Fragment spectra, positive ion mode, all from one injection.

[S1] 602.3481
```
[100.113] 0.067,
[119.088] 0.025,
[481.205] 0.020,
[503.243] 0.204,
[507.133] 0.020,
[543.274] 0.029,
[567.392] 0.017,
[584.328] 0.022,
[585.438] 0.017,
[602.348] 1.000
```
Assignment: Best ion formula, uncertain: C28H54NNaO9P+. A better scan would help confirm this. RT 1.6 min.

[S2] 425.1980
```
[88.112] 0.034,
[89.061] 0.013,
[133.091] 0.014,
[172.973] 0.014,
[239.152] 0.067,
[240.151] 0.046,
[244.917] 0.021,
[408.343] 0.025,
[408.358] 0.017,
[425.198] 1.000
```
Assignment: Fragments with one fitting formula: 89.061 C4H9O2+, 88.112 C5H14N+. No formula scored well. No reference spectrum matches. RT 1.8 min.

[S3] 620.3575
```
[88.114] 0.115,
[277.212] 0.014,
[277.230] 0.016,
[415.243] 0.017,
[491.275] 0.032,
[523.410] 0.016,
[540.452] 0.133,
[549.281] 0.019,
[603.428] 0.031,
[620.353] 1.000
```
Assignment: No formula scored well. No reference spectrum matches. RT 1.2 min.

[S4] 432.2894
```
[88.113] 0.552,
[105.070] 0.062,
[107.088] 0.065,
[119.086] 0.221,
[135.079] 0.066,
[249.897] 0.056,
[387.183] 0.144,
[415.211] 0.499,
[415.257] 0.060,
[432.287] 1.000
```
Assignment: Fragments with one fitting formula: 119.086 C9H11+, 105.070 C8H9+, 88.113 C5H14N+. No formula scored well. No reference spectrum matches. RT 1.2 min.

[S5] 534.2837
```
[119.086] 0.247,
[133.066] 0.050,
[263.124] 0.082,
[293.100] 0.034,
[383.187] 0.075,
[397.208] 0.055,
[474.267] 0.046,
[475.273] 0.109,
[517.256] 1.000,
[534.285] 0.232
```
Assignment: Mass differences fit NH3 to 517.256. Fragments with one fitting formula: 119.086 C9H11+. Candidate ion formulas, none certain: C24H44N3O8S+, score 0.35. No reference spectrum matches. RT 1.9 min.

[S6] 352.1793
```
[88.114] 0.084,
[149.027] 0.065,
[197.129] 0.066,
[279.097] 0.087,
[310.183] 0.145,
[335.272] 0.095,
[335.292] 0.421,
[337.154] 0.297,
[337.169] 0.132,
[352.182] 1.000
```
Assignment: No formula scored well. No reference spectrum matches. RT 1.9 min.

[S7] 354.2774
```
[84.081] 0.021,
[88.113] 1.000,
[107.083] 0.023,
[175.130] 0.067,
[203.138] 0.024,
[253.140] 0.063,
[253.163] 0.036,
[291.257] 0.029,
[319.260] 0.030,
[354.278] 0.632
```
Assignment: Fragments with one fitting formula: 88.113 C5H14N+. Candidate ion formulas, none certain: C24H36NO+, score 0.28. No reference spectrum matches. RT 1.1 min.

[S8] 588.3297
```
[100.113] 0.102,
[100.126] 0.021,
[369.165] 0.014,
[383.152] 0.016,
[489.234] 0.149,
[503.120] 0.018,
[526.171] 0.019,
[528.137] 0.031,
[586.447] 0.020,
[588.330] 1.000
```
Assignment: Fragments with one fitting formula: 100.113 C6H14N+. No formula scored well. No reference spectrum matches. RT 1.4 min.

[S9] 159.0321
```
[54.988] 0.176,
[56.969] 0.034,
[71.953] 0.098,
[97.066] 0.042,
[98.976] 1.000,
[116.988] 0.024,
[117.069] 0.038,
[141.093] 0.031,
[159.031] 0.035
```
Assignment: Reads as inorganic or metal-containing ion. RT 1.0 min.

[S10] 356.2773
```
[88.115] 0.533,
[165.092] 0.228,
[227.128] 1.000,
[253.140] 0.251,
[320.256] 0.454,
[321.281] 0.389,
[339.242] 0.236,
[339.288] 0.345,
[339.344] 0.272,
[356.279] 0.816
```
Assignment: Best ion formula, uncertain: C20H38NO4+. A better scan would help confirm this. RT 1.2 min.

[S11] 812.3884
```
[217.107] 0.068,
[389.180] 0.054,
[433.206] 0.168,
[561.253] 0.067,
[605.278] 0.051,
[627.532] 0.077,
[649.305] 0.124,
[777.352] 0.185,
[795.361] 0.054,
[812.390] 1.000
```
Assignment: Likely formula C36H58O19 ([M+NH4]+, ion C36H62NO19+). RT 0.3 min.
Ranked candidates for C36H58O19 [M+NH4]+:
- O=C(O)CCCCC(=O)OCCOCCOC(=O)CCCCC(=O)OCCOCCOC(=O)CCCCC(=O)OCCOCCOC(=O)CCCCC(=O)O (in silico): 0.22
- not listed: 0.78
Peak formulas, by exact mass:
- 812.390 precursor
- 795.361 C36H59O19+ loss of NH3
- 777.352 C36H57O18+ loss of H2O + NH3
- 649.305 C30H49O15+
- 605.278 C28H45O14+
- 561.253 C26H41O13+
- 433.206 C20H33O10+
- 389.180 C18H29O9+
- 217.107 C10H17O5+

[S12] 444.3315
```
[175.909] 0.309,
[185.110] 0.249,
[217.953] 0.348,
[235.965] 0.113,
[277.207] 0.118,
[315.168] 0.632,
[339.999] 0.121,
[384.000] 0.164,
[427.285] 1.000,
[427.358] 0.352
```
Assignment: Best ion formula, uncertain: C24H46NO6+. A better scan would help confirm this. RT 0.3 min.

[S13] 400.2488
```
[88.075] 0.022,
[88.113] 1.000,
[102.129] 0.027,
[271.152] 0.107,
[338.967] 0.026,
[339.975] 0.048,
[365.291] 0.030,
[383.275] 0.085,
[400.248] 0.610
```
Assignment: Fragments with one fitting formula: 88.113 C5H14N+. Candidate ion formulas, none certain: C21H38NO4S+, score 0.19. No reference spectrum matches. RT 1.0 min.

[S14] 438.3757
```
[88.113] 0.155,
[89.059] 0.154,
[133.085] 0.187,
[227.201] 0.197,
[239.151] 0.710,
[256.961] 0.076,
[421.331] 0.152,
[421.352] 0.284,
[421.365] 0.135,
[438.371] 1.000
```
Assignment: Mass differences fit NH3 to 421.352. Fragments with one fitting formula: 89.059 C4H9O2+, 88.113 C5H14N+. No formula scored well. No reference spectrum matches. RT 1.4 min.

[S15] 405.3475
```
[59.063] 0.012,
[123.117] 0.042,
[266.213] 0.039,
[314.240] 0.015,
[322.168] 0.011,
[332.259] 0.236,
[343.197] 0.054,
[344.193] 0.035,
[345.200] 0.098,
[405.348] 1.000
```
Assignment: Tentatively CCCCCCCCCCC=CC1CC(=O)N(C2CC(C)(C)NC(C)(C)C2)C1=O or a related isomer (C25H44N2O2, [M+H]+). RT 1.7 min.
Ranked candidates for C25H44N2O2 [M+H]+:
- CCCCCCCCCCC=CC1CC(=O)N(C2CC(C)(C)NC(C)(C)C2)C1=O: 0.51
- not listed: 0.49
Peak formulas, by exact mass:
- 405.348 precursor
- 332.259 C21H34NO2+ loss of C4H11N
- 266.213 C16H28NO2+
- 123.117 C9H15+

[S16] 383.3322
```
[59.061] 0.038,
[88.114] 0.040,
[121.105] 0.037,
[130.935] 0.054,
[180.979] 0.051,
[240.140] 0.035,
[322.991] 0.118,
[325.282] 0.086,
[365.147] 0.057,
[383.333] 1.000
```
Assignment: Best ion formula, uncertain: C27H43O+. This spectrum alone may not be enough to confirm it. RT 0.9 min.

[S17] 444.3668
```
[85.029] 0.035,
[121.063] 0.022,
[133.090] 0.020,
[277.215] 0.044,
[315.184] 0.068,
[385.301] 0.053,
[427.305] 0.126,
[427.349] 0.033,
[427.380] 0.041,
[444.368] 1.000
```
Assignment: Fragments with one fitting formula: 85.029 C4H5O2+. No formula scored well. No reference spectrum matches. RT 1.6 min.

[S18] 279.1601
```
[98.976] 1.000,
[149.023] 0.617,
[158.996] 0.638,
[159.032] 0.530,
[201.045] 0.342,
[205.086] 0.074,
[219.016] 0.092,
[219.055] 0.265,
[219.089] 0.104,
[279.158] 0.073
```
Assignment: Probably not a sample metabolite as such: calcium adduct ion, CaC10H27N2O4+. RT 0.9 min.

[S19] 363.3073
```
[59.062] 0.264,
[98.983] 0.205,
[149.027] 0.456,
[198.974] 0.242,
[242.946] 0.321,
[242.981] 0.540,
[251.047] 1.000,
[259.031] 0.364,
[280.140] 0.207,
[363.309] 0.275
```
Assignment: Best ion formula, uncertain: C20H43O5+. A better scan would help confirm this. RT 1.8 min.

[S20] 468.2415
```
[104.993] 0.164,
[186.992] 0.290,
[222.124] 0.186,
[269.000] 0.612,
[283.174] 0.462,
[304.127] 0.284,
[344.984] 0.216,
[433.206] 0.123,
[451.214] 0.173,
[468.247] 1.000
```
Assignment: Best ion formula, uncertain: C20H38NO11+. A better scan would help confirm this. RT 0.4 min.

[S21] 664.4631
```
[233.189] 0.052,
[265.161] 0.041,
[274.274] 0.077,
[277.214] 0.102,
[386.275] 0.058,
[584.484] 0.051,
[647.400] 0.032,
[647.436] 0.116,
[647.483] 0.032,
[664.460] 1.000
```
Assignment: Ion formula C34H66NO11+; adduct and structure open. A better scan would help confirm this. RT 1.1 min.

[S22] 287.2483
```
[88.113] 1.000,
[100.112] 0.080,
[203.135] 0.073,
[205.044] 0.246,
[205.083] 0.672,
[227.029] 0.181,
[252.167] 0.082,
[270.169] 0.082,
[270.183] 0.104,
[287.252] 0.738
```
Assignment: Fragments with one fitting formula: 100.112 C6H14N+, 88.113 C5H14N+. No formula scored well. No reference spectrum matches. RT 0.4 min.

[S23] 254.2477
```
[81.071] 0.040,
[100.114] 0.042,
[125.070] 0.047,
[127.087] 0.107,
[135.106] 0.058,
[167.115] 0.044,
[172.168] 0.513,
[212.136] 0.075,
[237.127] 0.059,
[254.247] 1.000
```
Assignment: Ion formula C16H32NO+; adduct and structure open. RT 1.4 min.

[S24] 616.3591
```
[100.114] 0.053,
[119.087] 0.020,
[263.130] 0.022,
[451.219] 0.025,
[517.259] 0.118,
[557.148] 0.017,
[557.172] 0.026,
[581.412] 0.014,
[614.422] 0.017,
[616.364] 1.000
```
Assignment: Best ion formula, uncertain: C29H56NNaO9P+. A better scan would help confirm this. RT 1.9 min.

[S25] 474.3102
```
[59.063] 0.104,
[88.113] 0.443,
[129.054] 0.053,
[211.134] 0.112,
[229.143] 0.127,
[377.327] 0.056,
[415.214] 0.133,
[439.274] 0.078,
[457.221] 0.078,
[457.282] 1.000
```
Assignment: Mass differences fit NH3 to 457.282. Fragments with one fitting formula: 88.113 C5H14N+. No formula scored well. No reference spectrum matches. RT 0.8 min.

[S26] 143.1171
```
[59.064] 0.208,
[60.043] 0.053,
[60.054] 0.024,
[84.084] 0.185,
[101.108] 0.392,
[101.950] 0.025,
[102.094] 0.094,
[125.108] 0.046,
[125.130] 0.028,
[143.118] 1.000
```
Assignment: Mass differences fit H2O to 125.108. Fragments with one fitting formula: 125.108 C7H13N2+, 101.108 C5H13N2+. No formula scored well. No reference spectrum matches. RT 0.9 min.

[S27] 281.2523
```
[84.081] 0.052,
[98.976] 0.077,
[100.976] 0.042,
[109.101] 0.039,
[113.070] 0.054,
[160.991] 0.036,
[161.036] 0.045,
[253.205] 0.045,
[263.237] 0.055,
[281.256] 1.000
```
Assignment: No formula scored well. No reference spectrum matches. RT 0.9 min.

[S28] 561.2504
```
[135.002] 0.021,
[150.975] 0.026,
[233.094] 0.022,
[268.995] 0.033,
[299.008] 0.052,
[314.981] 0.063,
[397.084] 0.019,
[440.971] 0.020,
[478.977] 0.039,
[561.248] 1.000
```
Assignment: Best ion formula, uncertain: C24H42NaO13+. This ion alone may not settle the call. RT 0.4 min.

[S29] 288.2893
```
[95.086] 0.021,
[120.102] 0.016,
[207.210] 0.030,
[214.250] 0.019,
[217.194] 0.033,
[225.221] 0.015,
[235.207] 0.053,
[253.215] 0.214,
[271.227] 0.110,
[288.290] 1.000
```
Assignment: Best ion formula, uncertain: C17H38NO2+. RT 0.7 min.

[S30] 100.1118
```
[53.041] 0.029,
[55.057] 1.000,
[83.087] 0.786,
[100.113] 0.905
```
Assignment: Ion formula C6H14N+; adduct and structure open. A better scan would help confirm this. RT 1.3 min.

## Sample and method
Sample origin: Mus musculus
Enos background: +/+
Health: diabetic
Material: retina
Genotype: db/db
Data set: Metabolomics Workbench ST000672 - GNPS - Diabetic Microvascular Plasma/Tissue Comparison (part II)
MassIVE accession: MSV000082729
